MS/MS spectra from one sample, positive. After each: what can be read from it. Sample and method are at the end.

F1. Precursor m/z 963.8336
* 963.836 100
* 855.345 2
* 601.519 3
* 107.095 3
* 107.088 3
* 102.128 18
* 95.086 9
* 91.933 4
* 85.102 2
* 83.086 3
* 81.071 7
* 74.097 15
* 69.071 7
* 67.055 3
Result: Ion formula probably C61H112NaO6+. Observed at 1042 s.

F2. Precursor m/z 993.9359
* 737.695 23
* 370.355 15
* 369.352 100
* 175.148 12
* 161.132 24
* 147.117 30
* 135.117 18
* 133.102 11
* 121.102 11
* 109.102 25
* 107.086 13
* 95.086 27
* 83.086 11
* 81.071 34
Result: By mass alone: 121.102 C9H13+, 109.102 C8H13+, 95.086 C7H11+, 83.086 C6H11+, 81.071 C6H9+. No confident formula. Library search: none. Observed at 1042 s.

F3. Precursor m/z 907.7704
* 907.772 100 C54H103N2O8+ precursor
* 751.314 8
* 735.992 7
* 676.508 8
* 607.564 42 C39H75O4+
* 606.548 13 C38H72NO4+
* 496.727 8
* 184.073 7
* 95.086 12 C7H11+
* 88.113 8 C5H14N+
* 83.086 7 C6H11+
* 81.071 12 C6H9+
* 69.071 9 C5H9+
* 67.055 9 C5H7+
Result: Tentatively the lipid HexCer 48:4;O2 (C54H99NO8, [M+NH4]+). Confidence 0.67. Observed at 1067 s.

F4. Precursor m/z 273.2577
* 273.258 100 C20H33+ precursor
* 214.090 43
* 161.133 19 C12H17+ (C8H16 lost)
* 158.027 90
* 147.117 23 C11H15+ (C9H18 lost)
* 141.001 93
* 121.102 20 C9H13+ (C11H20 lost)
* 109.102 30 C8H13+ (C12H20 lost)
* 107.086 20 C8H11+ (C12H22 lost)
* 105.070 19 C8H9+ (C12H24 lost)
* 105.045 23
* 95.086 34 C7H11+ (C13H22 lost)
* 95.050 42
* 81.071 23 C6H9+ (C14H24 lost)
Result: Ion formula probably C20H33+. Confidence 0.74. Observed at 1039 s.

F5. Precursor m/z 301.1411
* 301.142 100 C16H22NaO4+ precursor
* 189.164 8
* 175.148 8
* 161.132 6 C12H17+ (C4H5NaO4 lost)
* 149.133 7 C11H17+ (C5H5NaO4 lost)
* 147.117 11 C11H15+ (C5H7NaO4 lost)
* 123.117 6 C9H15+ (C7H7NaO4 lost)
* 109.102 12 C8H13+ (C8H9NaO4 lost)
* 107.086 12 C8H11+ (C8H11NaO4 lost)
* 106.066 14
* 95.086 15 C7H11+
* 93.070 7 C7H9+
* 91.930 6
* 81.071 9 C6H9+
Result: Ion formula probably C16H22NaO4+. This scan alone may not settle the call. Confidence 0.74. Observed at 1036 s.

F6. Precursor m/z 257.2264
* 257.226 100 C19H29+ precursor
* 201.164 10 C15H21+ (C4H8 lost)
* 198.185 56
* 175.148 14 C13H19+ (C6H10 lost)
* 161.133 23 C12H17+ (C7H12 lost)
* 149.133 9 C11H17+ (C8H12 lost)
* 147.117 23 C11H15+ (C8H14 lost)
* 135.117 17 C10H15+ (C9H14 lost)
* 121.102 11 C9H13+ (C10H16 lost)
* 109.102 16 C8H13+ (C11H16 lost)
* 107.086 11 C8H11+ (C11H18 lost)
* 95.086 23 C7H11+ (C12H18 lost)
* 81.071 16 C6H9+ (C13H20 lost)
* 59.061 29
Result: The ion is C19H29+. Confidence 0.97. Observed at 1038 s.
Structure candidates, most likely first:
  CC12C=CCC1C1CC=C3CCCCC3(C)C1CC2 as [M+H]+, p=21%
  Androstenol, CC12C=CCC1C1CCC3CC(O)CCC3(C)C1CC2 as [M+H-H2O]+, p=7%
  Androstane-3,17-diol, CC12CCC3C(CCC4CC(O)CCC43C)C1CCC2O as [M+H-2H2O]+, p=6%
  CC12CCCC=C1CCC1C2CCC2(C)C(O)CCC12 as [M+H-H2O]+, p=4%
  not listed, p=62%

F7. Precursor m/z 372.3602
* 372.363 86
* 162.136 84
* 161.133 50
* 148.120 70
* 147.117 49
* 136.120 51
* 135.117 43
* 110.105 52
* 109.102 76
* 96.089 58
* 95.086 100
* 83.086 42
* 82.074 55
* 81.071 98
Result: By mass alone: 109.102 C8H13+, 95.086 C7H11+, 83.086 C6H11+, 81.071 C6H9+. No confident formula. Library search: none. Observed at 1039 s.

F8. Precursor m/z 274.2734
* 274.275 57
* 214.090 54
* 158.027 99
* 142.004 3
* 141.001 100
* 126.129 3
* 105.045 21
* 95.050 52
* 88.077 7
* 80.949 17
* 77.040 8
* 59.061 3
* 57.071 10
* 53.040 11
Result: The ion is C16H36NO2+. Much of the strong signal is not assigned to this ion. Observed at 1081 s.

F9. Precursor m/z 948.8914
* 675.625 15
* 649.604 17
* 577.518 16 C37H69O4+
* 549.493 6 C35H65O4+
* 109.102 8 C8H13+
* 97.102 8 C7H13+
* 95.086 19 C7H11+
* 91.931 31
* 91.055 6 C7H7+
* 88.113 100
* 81.071 18 C6H9+
* 71.087 8 C5H11+
* 69.071 8 C5H9+
* 67.055 8 C5H7+
Result: Ion formula probably C60H118NO6+. Confidence 0.79. Observed at 1067 s.

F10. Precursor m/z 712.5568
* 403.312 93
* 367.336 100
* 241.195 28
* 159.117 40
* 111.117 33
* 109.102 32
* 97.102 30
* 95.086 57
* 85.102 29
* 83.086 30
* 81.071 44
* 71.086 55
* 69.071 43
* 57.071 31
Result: By mass alone: 111.117 C8H15+, 109.102 C8H13+, 97.102 C7H13+, 95.086 C7H11+, 85.102 C6H13+, 83.086 C6H11+, 81.071 C6H9+, 71.086 C5H11+, 69.071 C5H9+, 57.071 C4H9+. No confident formula. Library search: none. Observed at 1040 s.

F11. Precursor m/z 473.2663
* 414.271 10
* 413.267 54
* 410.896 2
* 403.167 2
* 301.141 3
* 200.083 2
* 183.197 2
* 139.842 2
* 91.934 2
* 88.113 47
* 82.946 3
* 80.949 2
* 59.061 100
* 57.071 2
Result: By mass alone: 88.113 C5H14N+, 59.061 C2H7N2+. No confident formula. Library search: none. Observed at 1065 s.

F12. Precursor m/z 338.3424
* 338.342 100 C22H44NO+ precursor
* 321.318 22 C22H41O+ (NH3 lost)
* 121.102 8 C9H13+
* 109.102 13 C8H13+
* 103.076 13
* 97.102 17 C7H13+
* 95.087 18 C7H11+
* 83.086 28 C6H11+
* 81.071 19 C6H9+
* 71.087 13 C5H11+
* 69.071 29 C5H9+
* 60.082 22 C3H10N+
* 59.061 68
* 57.071 15 C4H9+
Result: Ion C22H44NO+, likely [M+H]+ of C22H43NO; structure open. Confidence 0.80. Observed at 1043 s.

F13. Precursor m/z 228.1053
* 228.105 100 C11H18NO2S+ precursor
* 210.185 6
* 186.059 27 C8H12NO2S+ (C3H6 lost)
* 185.104 4
* 184.100 12
* 175.149 7
* 149.024 18
* 109.102 13 C8H13+ (C3H5NO2S lost)
* 106.066 20 C7H8N+ (C4H10O2S lost)
* 97.102 5 C7H13+ (C4H5NO2S lost)
* 95.086 20 C7H11+ (C4H7NO2S lost)
* 83.086 8 C6H11+ (C5H7NO2S lost)
* 81.071 11 C6H9+ (C5H9NO2S lost)
* 67.055 6 C5H7+ (C6H11NO2S lost)
Result: Ion formula probably C11H18NO2S+. The call may need more than this one scan. Confidence 0.74. Observed at 1065 s.

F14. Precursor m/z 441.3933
* 241.179 4
* 147.065 25 C6H11O4+
* 129.055 30 C6H9O3+
* 111.045 19 C6H7O2+
* 101.060 25 C5H9O2+
* 91.933 10
* 88.113 18
* 87.045 4
* 85.102 16 C6H13+
* 83.050 4
* 80.949 3
* 71.086 27 C5H11+
* 59.061 100
* 57.071 20 C4H9+
Result: Ion C27H53O4+, likely [M+H]+ of C27H52O4; structure open. Class: Fatty Acyls. Confidence 0.89. Observed at 1075 s.
Structure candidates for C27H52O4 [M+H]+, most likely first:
  CCCCCCCCCCCCCOC(=O)CCCCC(=O)OCCCCCCCC (in silico), p=14%
  not listed, p=86%

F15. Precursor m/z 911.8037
* 911.804 100 C57H108NaO6+ precursor
* 629.547 2 C39H74NaO4+
* 627.535 6 C39H72NaO4+
* 607.566 6
* 605.553 5
* 109.102 3 C8H13+
* 97.102 3 C7H13+
* 95.086 11 C7H11+
* 85.102 6 C6H13+
* 83.086 7 C6H11+
* 81.071 8 C6H9+
* 71.087 7 C5H11+
* 69.071 6 C5H9+
* 67.055 3 C5H7+
Result: Ion C57H108NaO6+, likely [M+Na]+ of C57H108O6; structure open. Class: Glycerolipids. Confidence 0.77. Observed at 1044 s.

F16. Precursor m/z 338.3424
* 338.343 86 C22H44NO+ precursor
* 321.315 23 C22H41O+ (NH3 lost)
* 149.024 8
* 121.101 8 C9H13+
* 103.076 9
* 97.102 22 C7H13+
* 95.086 22 C7H11+
* 83.086 27 C6H11+
* 81.071 7 C6H9+
* 71.086 9 C5H11+
* 69.071 32 C5H9+
* 60.082 45 C3H10N+
* 59.061 100
* 57.071 17 C4H9+
Result: Ion C22H44NO+, likely [M+H]+ of C22H43NO; structure open. Confidence 0.79. Observed at 1074 s.

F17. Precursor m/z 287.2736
* 287.274 100 C21H35+ precursor
* 175.148 28 C13H19+ (C8H16 lost)
* 161.133 17 C12H17+ (C9H18 lost)
* 147.117 23 C11H15+ (C10H20 lost)
* 135.117 24 C10H15+ (C11H20 lost)
* 133.101 27 C10H13+ (C11H22 lost)
* 129.018 19
* 121.101 18 C9H13+ (C12H22 lost)
* 113.060 39
* 109.102 25 C8H13+ (C13H22 lost)
* 107.086 22 C8H11+ (C13H24 lost)
* 95.086 39 C7H11+ (C14H24 lost)
* 93.070 19 C7H9+ (C14H26 lost)
* 81.071 26 C6H9+
Result: The ion is C21H35+. Confidence 0.99. Observed at 1038 s.

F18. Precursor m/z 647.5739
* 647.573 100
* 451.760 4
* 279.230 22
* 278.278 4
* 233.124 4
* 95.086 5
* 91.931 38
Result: The ion is C43H76NaO2+. This scan alone may not settle the call. Observed at 1042 s.

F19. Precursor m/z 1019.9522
* 370.355 16
* 369.352 100 C27H45+
* 175.148 10 C13H19+
* 161.133 22 C12H17+
* 149.133 11 C11H17+
* 147.117 25 C11H15+
* 135.117 16 C10H15+
* 109.102 16 C8H13+
* 107.086 9 C8H11+
* 105.071 9 C8H9+
* 95.086 22 C7H11+
* 93.071 10 C7H9+
* 83.086 8 C6H11+
* 81.071 19 C6H9+
Result: [M+H]+ of C72H122O2; a weak lead is CC(C)CCCC(C)C1CCC2C3CC=C4CC(CCCCCCCCC=CCCCCCCCC(=O)OC5CCC6(C)C(=CCC7C6CCC6(C)C(C(C)CCCC(C)C)CCC76)C5)CCC4(C)C3CCC12C or something close to it. This scan alone may not settle the call. Confidence 0.59. Observed at 1044 s.
Structure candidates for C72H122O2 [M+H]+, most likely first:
  CC(C)CCCC(C)C1CCC2C3CC=C4CC(CCCCCCCCC=CCCCCCCCC(=O)OC5CCC6(C)C(=CCC7C6CCC6(C)C(C(C)CCCC(C)C)CCC76)C5)CCC4(C)C3CCC12C, p=59%
  not listed, p=41%

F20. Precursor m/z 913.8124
* 913.821 100 C57H110NaO6+ precursor
* 629.550 13 C39H74NaO4+
* 608.572 2
* 607.567 15
* 267.268 3 C18H35O+
* 109.102 4 C8H13+
* 97.102 3 C7H13+
* 95.086 12 C7H11+
* 91.932 12
* 88.113 3
* 85.102 9 C6H13+
* 83.086 3 C6H11+
* 81.071 8 C6H9+
* 71.086 11 C5H11+
Result: Ion formula probably C57H110NaO6+. Observed at 1057 s.

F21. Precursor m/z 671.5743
* 671.575 100 C45H76NaO2+ precursor
* 370.356 21
* 369.352 58
* 303.229 15 C18H32NaO2+
* 161.133 16 C12H17+
* 149.133 6 C11H17+
* 147.117 16 C11H15+
* 135.117 7 C10H15+
* 121.102 5 C9H13+
* 109.102 13 C8H13+
* 95.086 6 C7H11+
* 91.929 7
* 89.060 5
* 73.029 16 C3H5O2+
Result: Ion formula probably C45H76NaO2+. Confidence 0.68. Observed at 1060 s.

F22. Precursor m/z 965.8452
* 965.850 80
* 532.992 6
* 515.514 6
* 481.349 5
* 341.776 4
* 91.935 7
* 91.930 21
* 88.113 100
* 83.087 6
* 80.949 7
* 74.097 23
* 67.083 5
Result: The ion is C61H114NaO6+. Another ion of the same compound would help confirm this. Much of the strong signal is not assigned to this ion. Observed at 1055 s.

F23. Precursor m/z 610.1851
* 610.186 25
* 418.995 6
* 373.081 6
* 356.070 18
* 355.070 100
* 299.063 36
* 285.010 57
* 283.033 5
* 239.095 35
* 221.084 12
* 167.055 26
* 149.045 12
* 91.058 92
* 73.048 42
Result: Reads as siloxane background ion. Confidence 0.95. Observed at 1044 s.

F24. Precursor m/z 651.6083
* 651.605 8 C45H79O2+ precursor
* 369.352 25 C27H45+
* 363.326 33 C24H43O2+
* 149.133 7 C11H17+
* 147.117 10 C11H15+
* 121.102 6 C9H13+
* 109.102 13 C8H13+
* 107.086 10 C8H11+
* 95.086 22 C7H11+
* 93.070 12 C7H9+
* 83.086 8 C6H11+
* 81.071 100 C6H9+
* 79.055 10 C6H7+
* 67.055 8 C5H7+
Result: Tentatively the lipid CE 18:1 (C45H78O2, [M+H]+). Confidence 0.59. Observed at 1038 s.

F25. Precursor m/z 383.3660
* 383.370 75 C28H47+ precursor
* 161.132 32 C12H17+
* 149.133 22 C11H17+
* 147.117 39 C11H15+
* 135.117 33 C10H15+
* 109.102 39 C8H13+
* 107.086 23 C8H11+
* 103.076 87
* 97.102 20 C7H13+
* 95.086 49 C7H11+
* 93.071 19 C7H9+
* 81.071 100 C6H9+
* 71.086 21 C5H11+
* 59.061 31
Result: The ion is C28H47+. This scan alone may not settle the call. Confidence 0.98. Observed at 1046 s.
Structure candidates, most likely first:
  Campesterol, CC(C)C(C)CCC(C)C1CCC2C3CC=C4CC(O)CCC4(C)C3CCC12C as [M+H-H2O]+, p=23%
  6alpha-hydroxycampestanol, CC(C)C(C)CCC(C)C1CCC2C3CC(O)C4CC(O)CCC4(C)C3CCC12C as [M+H-2H2O]+, p=3%
  not listed, p=74%

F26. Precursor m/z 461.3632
* 401.232 5
* 359.029 7
* 327.231 6
* 149.024 78 C8H5O3+
* 102.128 92
* 99.117 7 C7H15+
* 91.935 9
* 91.928 12
* 91.058 13
* 85.102 100 C6H13+
* 80.949 5
* 71.086 76 C5H11+
* 59.061 55
* 57.071 70 C4H9+
Result: [M+H]+ of C29H48O4; a weak lead is 2-O-(8-methylnonyl) 1-O-undecyl benzene-1,2-dicarboxylate, CCCCCCCCCCCOC(=O)c1ccccc1C(=O)OCCCCCCCC(C)C or something close to it. This scan alone may not settle the call. Confidence 0.51. Observed at 1062 s.

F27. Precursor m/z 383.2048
* 383.204 100 C18H32NaO7+ precursor
* 327.142 6 C14H24NaO7+ (C4H8 lost)
* 109.102 3 C8H13+
* 107.086 6 C8H11+
* 107.050 6 C7H7O+
* 103.076 19 C5H11O2+
* 95.086 8 C7H11+
* 93.070 3 C7H9+
* 91.929 4
* 88.113 3
* 87.045 3 C4H7O2+
* 81.071 29 C6H9+
* 59.061 12
* 59.050 5 C3H7O+
Result: [M+Na]+ of C18H32O7, probably Tributyl citrate, CCCCOC(=O)CC(O)(CC(=O)OCCCC)C(=O)OCCCC. This scan alone may not settle the call. Confidence 0.74. Observed at 1070 s.
Structure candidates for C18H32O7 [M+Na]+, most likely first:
  Tributyl citrate, CCCCOC(=O)CC(O)(CC(=O)OCCCC)C(=O)OCCCC, p=74%
  not listed, p=26%

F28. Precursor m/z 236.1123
* 195.158 3
* 195.037 7
* 194.154 13
* 159.065 100 C7H11O4+ (C2H7NO2 lost)
* 150.969 4
* 116.968 4
* 113.060 26 C6H9O2+ (C3H9NO4 lost)
* 103.076 6 C5H11O2+ (C4H7NO4 lost)
* 95.086 3
* 91.931 16
* 87.045 3
* 59.050 3
* 57.071 4
* 57.034 6 C3H5O+ (C6H13NO5 lost)
Result: Tentatively triacetin, CC(=O)OCC(COC(C)=O)OC(C)=O (C9H14O6, [M+NH4]+). Confidence 0.59. Observed at 1078 s.
Structure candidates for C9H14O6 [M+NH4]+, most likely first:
  triacetin, CC(=O)OCC(COC(C)=O)OC(C)=O, p=59%
  1,1-diacetyloxypropan-2-yl acetate, CC(=O)OC(C)C(OC(C)=O)OC(C)=O, p=10%
  3,3-diacetyloxypropyl acetate, CC(=O)OCCC(OC(C)=O)OC(C)=O, p=3%
  not listed, p=28%

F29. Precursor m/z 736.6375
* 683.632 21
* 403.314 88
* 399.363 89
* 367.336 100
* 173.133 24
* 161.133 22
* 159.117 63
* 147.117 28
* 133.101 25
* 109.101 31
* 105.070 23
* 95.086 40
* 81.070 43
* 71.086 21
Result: By mass alone: 95.086 C7H11+, 81.070 C6H9+, 71.086 C5H11+. No confident formula. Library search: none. Observed at 1043 s.

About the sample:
Organism: Homo sapiens
Acquired on: Q-Exactive
Preparation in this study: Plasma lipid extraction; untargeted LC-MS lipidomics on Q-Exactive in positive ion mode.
Method: positive mode LC-MS, Q-Exactive
Clinical group: early-stage lung cancer
Material: plasma
Data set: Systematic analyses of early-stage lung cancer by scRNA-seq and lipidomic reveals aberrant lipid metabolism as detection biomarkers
